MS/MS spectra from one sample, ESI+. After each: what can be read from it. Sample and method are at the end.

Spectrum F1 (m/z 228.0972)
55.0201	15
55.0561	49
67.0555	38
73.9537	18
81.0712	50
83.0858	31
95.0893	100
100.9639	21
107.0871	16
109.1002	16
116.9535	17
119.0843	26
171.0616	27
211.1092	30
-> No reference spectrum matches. No confident formula. tR 31.1 min.

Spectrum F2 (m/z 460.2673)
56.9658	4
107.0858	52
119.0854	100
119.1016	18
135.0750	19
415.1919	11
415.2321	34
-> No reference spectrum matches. No confident formula. Fragments with one fitting formula: 119.0854 C9H11+, 107.0858 C8H11+. tR 31.4 min.

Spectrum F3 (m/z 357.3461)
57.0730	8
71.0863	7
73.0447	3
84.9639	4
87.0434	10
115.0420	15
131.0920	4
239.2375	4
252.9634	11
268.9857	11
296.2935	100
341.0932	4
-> Likely formula C21H44N2O2 ([M+H]+, ion C21H45N2O2+). tR 30.4 min.
Possible structures for C21H44N2O2 [M+H]+ (probability): 3-(hexadecanoylamino)-N,N-dimethylpropan-1-amine oxide, CCCCCCCCCCCCCCCC(=O)NCCC[N+](C)(C)[O-] 39% | not listed 61%
Assigned peaks: 296.2935 = C19H38NO+ (C2H7NO lost) | 87.0434 = C4H7O2+ | 71.0863 = C5H11+

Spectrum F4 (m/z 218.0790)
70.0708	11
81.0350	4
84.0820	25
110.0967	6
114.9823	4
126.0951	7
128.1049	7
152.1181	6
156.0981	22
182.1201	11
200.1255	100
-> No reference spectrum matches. No confident formula. Fragments with one fitting formula: 110.0967 C7H12N+, 84.0820 C5H10N+. tR 29.9 min.

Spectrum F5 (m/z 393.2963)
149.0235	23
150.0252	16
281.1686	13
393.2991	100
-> The ion is C22H42NaO4+. tR 29.8 min.

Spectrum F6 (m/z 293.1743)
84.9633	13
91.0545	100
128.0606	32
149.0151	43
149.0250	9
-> Tentative composition C17H25O4+. This spectrum alone may not be enough to confirm it. tR 31.4 min.
Possible structures for C17H24O4 [M+H]+ (probability): 2-nonoxycarbonylbenzoic acid, CCCCCCCCCOC(=O)c1ccccc1C(=O)O 5% | monoisononyl phthalate, CC(C)CCCCCCOC(=O)c1ccccc1C(=O)O 5% | not listed 90%
Assigned peaks: 91.0545 = C7H7+

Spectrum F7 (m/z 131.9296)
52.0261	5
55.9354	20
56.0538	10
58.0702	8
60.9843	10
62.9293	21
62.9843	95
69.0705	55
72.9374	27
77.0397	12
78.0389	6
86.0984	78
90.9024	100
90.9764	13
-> Likely inorganic or metal-containing ion. tR 29.8 min.

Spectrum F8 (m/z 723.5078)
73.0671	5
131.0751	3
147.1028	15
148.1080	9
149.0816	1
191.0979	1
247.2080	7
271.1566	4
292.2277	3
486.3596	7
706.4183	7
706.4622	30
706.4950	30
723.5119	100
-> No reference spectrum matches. No confident formula. Fragments with one fitting formula: 148.1080 C5H14N3O2+, 147.1028 C7H15O3+. tR 31.0 min.

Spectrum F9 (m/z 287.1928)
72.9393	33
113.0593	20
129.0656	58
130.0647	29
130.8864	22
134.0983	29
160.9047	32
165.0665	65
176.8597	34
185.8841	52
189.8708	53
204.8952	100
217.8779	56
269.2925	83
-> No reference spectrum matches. No confident formula. tR 31.1 min.

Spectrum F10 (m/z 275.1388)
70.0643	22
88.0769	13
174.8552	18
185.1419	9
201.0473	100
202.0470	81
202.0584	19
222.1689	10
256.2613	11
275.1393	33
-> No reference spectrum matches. No confident formula. Fragments with one fitting formula: 88.0769 C4H10NO+, 70.0643 C4H8N+. tR 31.5 min.

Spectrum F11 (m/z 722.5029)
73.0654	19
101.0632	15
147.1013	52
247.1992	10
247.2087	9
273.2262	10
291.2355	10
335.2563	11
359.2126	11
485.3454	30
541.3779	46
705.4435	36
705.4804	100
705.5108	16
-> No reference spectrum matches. No confident formula. Neutral losses: NH3 to 705.4804. Fragments with one fitting formula: 73.0654 C4H9O+. tR 30.9 min.

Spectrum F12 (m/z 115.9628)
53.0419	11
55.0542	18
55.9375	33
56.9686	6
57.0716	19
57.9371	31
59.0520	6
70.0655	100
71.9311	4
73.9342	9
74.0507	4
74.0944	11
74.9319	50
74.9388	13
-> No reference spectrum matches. No confident formula. tR 29.9 min.

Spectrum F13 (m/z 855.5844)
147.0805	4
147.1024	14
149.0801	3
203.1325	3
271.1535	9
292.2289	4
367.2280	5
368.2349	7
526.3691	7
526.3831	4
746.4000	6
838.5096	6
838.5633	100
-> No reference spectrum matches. No confident formula. Neutral losses: NH3 to 838.5633. Fragments with one fitting formula: 147.1024 C7H15O3+. tR 30.2 min.

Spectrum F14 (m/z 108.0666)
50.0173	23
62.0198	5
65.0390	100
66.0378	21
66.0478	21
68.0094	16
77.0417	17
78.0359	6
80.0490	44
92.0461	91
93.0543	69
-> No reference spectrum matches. No confident formula. Fragments with one fitting formula: 93.0543 C3H9O3+, 80.0490 C5H6N+. tR 31.5 min.

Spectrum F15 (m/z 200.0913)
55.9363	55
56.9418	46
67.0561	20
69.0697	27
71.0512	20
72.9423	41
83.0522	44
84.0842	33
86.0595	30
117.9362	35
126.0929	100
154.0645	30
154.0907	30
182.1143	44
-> Tentative composition C9H14NO4+. Some main peaks are unassigned, so the spectrum may be mixed. tR 31.4 min.

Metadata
Source given for the study: vinegar
Instrument: Agilent 5977B,  TripleTOF5600
Material: commercial vinegar
Dataset: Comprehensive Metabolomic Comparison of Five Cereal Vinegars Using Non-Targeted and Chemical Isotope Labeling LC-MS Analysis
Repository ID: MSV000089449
